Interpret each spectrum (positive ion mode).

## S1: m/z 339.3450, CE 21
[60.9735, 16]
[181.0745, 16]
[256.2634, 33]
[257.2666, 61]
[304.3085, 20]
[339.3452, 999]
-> The ion is C22H44NO+. What was isolated is the M+1 isotope of that ion. Eluted at 970 s.

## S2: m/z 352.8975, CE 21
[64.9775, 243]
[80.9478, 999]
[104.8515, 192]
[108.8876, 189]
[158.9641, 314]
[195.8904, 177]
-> Reads as inorganic or metal-containing ion. Eluted at 979 s.

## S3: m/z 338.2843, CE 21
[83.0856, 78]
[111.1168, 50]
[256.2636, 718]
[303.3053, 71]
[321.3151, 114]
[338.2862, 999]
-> Not annotated. The spectrum may be mixed. Eluted at 981 s.

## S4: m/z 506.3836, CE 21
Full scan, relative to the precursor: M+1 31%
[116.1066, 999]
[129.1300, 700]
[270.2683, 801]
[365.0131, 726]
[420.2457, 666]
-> Tentative composition C30H52NO5+. This scan alone may not settle the call. Much of the strong signal is not assigned to this ion. Eluted at 970 s.

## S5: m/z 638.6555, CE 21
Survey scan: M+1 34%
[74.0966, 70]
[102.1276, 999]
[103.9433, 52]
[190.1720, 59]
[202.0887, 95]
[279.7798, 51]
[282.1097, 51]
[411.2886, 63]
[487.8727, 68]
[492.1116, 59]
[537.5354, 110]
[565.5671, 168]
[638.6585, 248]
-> Ranked ion formulas (unconfirmed): C40H84N3O2+ 0.44. Eluted at 978 s.

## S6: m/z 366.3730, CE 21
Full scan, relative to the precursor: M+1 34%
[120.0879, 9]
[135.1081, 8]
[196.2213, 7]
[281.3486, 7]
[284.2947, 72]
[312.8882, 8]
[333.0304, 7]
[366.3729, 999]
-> Tentative composition C24H48NO+. Eluted at 969 s.
Fragment ions: 366.3729 precursor; 284.2947 C18H38NO+ (C6H10 lost)
Ranked candidates for C24H47NO [M+H]+: N-cyclohexyloctadecanamide, CCCCCCCCCCCCCCCCCC(=O)NC1CCCCC1: 12%; other: 88%

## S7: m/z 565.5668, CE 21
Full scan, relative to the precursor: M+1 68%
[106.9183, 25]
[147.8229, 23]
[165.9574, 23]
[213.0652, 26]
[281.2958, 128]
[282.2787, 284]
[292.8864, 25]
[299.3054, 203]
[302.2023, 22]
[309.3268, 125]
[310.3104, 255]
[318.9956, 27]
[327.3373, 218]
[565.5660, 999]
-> Likely N-[2-(hexadecanoylamino)ethyl]octadecanamide, CCCCCCCCCCCCCCCCCC(=O)NCCNC(=O)CCCCCCCCCCCCCCC or a close isomer (C36H72N2O2, [M+H]+). Eluted at 967 s.
Fragment ions: 565.5660 precursor; 327.3373 C20H43N2O+; 310.3104 C20H40NO+; 309.3268 C20H41N2+; 299.3054 C18H39N2O+; 282.2787 C18H36NO+; 281.2958 C18H37N2+
Ranked candidates for C36H72N2O2 [M+H]+: N-[2-(hexadecanoylamino)ethyl]octadecanamide, CCCCCCCCCCCCCCCCCC(=O)NCCNC(=O)CCCCCCCCCCCCCCC: 72%; other: 28%

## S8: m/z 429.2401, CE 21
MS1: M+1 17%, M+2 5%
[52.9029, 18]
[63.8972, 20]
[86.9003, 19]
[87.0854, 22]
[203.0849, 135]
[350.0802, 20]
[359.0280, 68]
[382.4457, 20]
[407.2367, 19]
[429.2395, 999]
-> Reads as siloxane background ion. This scan alone may not settle the call. Eluted at 976 s.

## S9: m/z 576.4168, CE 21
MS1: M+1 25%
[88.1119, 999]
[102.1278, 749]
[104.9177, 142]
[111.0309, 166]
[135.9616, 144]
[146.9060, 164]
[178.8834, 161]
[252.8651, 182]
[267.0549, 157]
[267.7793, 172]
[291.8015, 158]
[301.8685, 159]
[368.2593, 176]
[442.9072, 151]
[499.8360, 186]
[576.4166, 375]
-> Unassigned. Eluted at 974 s.

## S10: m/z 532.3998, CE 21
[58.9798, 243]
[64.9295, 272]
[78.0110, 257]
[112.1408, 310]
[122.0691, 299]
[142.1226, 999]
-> Tentative composition C32H54NO5+. This scan alone may not settle the call. The spectrum may be mixed. Eluted at 966 s.
Fragment ions: 142.1226 C8H16NO+

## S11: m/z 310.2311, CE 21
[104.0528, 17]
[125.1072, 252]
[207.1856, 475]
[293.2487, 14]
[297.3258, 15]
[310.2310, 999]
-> Tentatively N,N'-dicyclohexylthiomorpholine-4-carboximidamide, C1CCC(N=C(NC2CCCCC2)N2CCSCC2)CC1 (C17H31N3S, [M+H]+). Eluted at 966 s.
Fragment ions: 310.2310 precursor; 207.1856 C13H23N2+; 125.1072 C7H13N2+
Ranked candidates for C17H31N3S [M+H]+: N,N'-dicyclohexylthiomorpholine-4-carboximidamide, C1CCC(N=C(NC2CCCCC2)N2CCSCC2)CC1: 57%; other: 43%

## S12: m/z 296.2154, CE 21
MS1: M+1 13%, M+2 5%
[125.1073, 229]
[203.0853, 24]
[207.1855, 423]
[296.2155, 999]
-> Ranked ion formulas (unconfirmed): C16H30N3S+ 0.87. The first would be C16H29N3S as [M+H]+. Under C16H30N3S+: fragments: 207.1855 C13H23N2+, 125.1073 C7H13N2+. Eluted at 968 s.

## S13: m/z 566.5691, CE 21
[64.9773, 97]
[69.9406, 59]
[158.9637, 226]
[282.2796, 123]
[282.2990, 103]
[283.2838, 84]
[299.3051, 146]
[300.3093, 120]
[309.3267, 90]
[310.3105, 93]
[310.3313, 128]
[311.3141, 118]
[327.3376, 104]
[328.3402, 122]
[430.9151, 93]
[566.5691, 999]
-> The ion is C36H73N2O2+. What was isolated is the M+1 isotope of that ion. The spectrum may be mixed. Eluted at 974 s.

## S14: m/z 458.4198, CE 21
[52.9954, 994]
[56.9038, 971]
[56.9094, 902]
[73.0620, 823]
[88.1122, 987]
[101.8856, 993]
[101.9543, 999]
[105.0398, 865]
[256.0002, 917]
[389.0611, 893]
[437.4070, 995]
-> Tentative composition C27H56NO4+. This scan alone may not settle the call. Much of the strong signal is not assigned to this ion. Eluted at 978 s.

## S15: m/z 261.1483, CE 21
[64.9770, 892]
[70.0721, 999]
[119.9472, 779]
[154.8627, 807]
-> The ion is C16H21O3+. Another ion of the same compound would help confirm this. Eluted at 974 s.

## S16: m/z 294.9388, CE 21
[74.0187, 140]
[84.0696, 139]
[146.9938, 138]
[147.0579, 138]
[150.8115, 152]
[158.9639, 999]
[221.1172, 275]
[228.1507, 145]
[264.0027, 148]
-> Likely salt cluster ion: C4O4F6Na3+. This scan alone may not settle the call. Eluted at 975 s.

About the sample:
Species: Homo sapiens; human cytomegalovirus
Instrument: Thermo Orbitrap Exploris 240
Preparation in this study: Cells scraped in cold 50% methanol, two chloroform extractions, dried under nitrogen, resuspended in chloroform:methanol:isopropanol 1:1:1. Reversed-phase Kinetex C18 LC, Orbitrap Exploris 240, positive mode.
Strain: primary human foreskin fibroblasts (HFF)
Material: cultured primary fibroblast cells
Dose: 100 ug/mL
Time: 72 hours post infection
Method: positive mode, reversed phase C18
Treatment: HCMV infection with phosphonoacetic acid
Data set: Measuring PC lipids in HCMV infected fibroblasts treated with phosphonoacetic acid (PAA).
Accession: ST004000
